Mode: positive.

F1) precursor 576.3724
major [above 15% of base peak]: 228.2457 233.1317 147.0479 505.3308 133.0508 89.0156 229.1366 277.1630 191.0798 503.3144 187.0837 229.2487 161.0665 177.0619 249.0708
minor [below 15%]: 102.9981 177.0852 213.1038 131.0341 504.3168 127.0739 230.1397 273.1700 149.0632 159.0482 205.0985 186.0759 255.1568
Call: By mass alone: 133.0508 C6H5N4+, 131.0341 C5H7O4+. Formula: undetermined. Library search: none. RT 3.1 min.

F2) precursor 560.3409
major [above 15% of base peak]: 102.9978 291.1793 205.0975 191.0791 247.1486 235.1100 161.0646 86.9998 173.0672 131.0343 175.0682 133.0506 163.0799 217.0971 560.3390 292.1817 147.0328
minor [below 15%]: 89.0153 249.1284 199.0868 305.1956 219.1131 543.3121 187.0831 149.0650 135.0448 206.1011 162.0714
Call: By mass alone: 133.0506 C6H5N4+, 131.0343 C5H7O4+. Formula: undetermined. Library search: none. RT 3.2 min.

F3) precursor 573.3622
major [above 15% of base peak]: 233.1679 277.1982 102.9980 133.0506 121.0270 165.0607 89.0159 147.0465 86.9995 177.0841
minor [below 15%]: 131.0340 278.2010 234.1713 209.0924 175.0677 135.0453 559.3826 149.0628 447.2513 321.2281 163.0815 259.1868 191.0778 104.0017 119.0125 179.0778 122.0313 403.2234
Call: By mass alone: 133.0506 C6H5N4+, 131.0340 C5H7O4+. Formula: undetermined. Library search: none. RT 3.5 min.

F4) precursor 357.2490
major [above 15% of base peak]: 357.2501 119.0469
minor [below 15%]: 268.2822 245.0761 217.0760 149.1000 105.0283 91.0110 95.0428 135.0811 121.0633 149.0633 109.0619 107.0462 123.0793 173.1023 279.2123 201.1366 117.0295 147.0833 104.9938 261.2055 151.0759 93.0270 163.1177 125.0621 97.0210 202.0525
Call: By mass alone: 151.0759 C9H11O2+. Formula: undetermined. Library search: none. RT 3.4 min.

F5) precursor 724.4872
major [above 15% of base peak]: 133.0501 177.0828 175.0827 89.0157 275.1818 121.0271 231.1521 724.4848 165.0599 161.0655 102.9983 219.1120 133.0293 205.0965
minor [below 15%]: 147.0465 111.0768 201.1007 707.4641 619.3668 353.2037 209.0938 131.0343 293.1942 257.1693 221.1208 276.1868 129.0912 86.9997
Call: By mass alone: 131.0343 C5H7O4+, 129.0912 C7H13O2+. Formula: undetermined. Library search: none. RT 3.0 min.

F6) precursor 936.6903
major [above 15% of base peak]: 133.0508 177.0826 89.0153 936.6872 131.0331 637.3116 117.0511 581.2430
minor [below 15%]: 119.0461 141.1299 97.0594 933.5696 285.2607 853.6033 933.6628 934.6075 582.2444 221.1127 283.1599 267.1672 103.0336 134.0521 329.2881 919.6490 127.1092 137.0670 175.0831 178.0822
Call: By mass alone: 133.0508 C6H5N4+. Formula: undetermined. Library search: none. RT 3.9 min.

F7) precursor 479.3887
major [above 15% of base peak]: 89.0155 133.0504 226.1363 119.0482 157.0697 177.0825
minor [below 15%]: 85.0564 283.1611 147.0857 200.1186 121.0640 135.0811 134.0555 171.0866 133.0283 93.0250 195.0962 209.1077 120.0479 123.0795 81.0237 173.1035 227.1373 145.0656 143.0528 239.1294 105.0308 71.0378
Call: By mass alone: 173.1035 C6H13N4O2+, 133.0504 C6H5N4+. Formula: undetermined. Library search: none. RT 4.0 min.

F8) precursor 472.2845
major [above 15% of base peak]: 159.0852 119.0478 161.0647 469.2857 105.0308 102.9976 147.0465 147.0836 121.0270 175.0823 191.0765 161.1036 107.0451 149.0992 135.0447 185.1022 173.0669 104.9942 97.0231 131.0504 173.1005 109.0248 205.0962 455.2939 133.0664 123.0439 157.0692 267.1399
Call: By mass alone: 123.0439 C7H7O2+. Formula: undetermined. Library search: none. RT 3.2 min.

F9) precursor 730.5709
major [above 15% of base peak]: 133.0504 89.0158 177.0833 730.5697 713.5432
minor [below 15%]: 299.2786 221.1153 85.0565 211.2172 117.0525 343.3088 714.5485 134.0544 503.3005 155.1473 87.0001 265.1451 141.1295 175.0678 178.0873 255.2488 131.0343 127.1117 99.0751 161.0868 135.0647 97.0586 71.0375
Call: Losses from the precursor: NH3 to 713.5432. By mass alone: 133.0504 C6H5N4+. Formula: undetermined. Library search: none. RT 4.0 min.

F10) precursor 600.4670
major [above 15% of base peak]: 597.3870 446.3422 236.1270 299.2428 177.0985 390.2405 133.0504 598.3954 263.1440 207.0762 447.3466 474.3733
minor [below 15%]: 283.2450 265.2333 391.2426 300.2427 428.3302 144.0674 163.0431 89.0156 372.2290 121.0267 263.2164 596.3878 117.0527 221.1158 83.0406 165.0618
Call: By mass alone: 133.0504 C6H5N4+. Formula: undetermined. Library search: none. RT 3.6 min.

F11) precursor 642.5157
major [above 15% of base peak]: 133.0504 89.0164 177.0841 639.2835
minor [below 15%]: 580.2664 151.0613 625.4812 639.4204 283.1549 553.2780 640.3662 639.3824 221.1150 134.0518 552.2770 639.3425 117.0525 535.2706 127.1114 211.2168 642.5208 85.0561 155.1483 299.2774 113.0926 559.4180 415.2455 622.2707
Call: By mass alone: 151.0613 C6H7N4O+, 127.1114 C8H15O+. Formula: undetermined. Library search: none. RT 4.1 min.

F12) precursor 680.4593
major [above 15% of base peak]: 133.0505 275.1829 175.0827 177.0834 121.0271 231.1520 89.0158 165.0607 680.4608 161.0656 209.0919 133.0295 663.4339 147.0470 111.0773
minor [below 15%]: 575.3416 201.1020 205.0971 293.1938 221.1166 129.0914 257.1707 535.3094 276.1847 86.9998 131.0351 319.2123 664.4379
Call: By mass alone: 133.0505 C6H5N4+, 129.0914 C7H13O2+. Formula: undetermined. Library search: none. RT 3.0 min.

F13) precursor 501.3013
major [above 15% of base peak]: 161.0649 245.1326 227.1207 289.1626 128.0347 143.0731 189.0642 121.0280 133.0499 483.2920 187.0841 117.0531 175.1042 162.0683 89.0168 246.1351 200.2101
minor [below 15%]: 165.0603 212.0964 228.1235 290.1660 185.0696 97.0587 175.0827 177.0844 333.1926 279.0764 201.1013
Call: By mass alone: 133.0499 C5H9O4+, 128.0347 C5H6NO3+, 121.0280 C7H5O2+. Formula: undetermined. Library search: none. RT 3.0 min.

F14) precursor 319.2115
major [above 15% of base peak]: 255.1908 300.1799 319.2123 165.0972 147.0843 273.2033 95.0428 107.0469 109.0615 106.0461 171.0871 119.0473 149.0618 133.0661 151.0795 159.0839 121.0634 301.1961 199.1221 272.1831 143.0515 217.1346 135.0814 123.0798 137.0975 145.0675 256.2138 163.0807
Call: By mass alone: 171.0871 C6H11N4O2+. Formula: undetermined. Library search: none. RT 3.5 min.

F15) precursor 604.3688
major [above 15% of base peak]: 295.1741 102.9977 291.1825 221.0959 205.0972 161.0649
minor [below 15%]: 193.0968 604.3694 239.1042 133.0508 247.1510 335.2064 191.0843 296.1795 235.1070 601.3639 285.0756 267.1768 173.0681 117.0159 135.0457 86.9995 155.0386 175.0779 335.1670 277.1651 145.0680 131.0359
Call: By mass alone: 133.0508 C6H5N4+. Formula: undetermined. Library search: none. RT 3.2 min.

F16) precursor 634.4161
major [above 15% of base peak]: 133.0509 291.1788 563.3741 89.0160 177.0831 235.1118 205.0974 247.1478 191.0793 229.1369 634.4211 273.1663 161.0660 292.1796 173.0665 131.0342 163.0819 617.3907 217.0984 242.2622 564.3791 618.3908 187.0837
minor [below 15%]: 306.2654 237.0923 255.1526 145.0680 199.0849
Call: By mass alone: 133.0509 C6H5N4+, 131.0342 C5H7O4+. Formula: undetermined. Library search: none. RT 3.1 min.

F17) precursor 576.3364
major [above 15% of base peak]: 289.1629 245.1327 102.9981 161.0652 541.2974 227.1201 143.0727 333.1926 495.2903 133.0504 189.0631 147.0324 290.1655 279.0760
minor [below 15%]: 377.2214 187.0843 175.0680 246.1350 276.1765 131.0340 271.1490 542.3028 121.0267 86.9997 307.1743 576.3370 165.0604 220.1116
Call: Losses from the precursor: H2O + NH3 to 541.2974. By mass alone: 133.0504 C6H5N4+, 131.0340 C5H7O4+. Formula: undetermined. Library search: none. RT 3.0 min.

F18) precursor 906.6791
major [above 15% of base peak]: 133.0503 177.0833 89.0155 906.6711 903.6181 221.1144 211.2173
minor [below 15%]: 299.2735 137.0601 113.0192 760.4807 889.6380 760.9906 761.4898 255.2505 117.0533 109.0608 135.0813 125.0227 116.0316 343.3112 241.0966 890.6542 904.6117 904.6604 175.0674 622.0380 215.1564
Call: By mass alone: 137.0601 C8H9O2+. Formula: undetermined. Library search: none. RT 4.0 min.

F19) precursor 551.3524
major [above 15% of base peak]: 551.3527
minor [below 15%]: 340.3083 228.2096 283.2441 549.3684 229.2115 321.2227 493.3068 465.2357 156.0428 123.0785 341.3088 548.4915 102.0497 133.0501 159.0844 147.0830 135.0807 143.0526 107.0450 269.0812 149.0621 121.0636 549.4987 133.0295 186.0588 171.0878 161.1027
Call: By mass alone: 171.0878 C6H11N4O2+, 135.0807 C9H11O+. Formula: undetermined. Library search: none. RT 3.6 min.

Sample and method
Source: Pseudo-nitzschia multistriata
Acquired on: impact HD
Material: culture supernatant (exometabolome)
Extract: methanol; C18 solid phase extraction
Study: Pseudo-nitzschia multistriata
